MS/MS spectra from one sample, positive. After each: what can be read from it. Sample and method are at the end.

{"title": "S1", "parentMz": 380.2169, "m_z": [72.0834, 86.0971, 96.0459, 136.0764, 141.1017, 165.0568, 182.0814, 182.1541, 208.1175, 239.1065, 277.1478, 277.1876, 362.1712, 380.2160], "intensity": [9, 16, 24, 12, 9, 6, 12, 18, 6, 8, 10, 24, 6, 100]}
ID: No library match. Formula: undetermined. By mass alone: 86.0971 C5H12N+. Commonly read as 86.0971 (leucine or isoleucine immonium), though other structures fit. Eluted at 7.7 min.

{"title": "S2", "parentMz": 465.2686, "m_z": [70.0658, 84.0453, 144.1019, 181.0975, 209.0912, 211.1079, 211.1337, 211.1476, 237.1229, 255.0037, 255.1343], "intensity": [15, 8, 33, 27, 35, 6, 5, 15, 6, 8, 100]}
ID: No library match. Formula: undetermined. By mass alone: 84.0453 C4H6NO+, 70.0658 C4H8N+. Eluted at 7.7 min.

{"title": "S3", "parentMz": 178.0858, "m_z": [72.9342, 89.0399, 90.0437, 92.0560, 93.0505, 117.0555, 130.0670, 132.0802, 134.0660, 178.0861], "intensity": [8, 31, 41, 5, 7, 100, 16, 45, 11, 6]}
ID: Composition C10H12NO2+; not identified further. This scan alone may not settle the call. Some main peaks are unassigned, so the spectrum may be mixed. Eluted at 7.8 min.

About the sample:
Source given for the study: vinegar
Acquired on: Agilent 5977B,  TripleTOF5600
Material: commercial vinegar
Dataset: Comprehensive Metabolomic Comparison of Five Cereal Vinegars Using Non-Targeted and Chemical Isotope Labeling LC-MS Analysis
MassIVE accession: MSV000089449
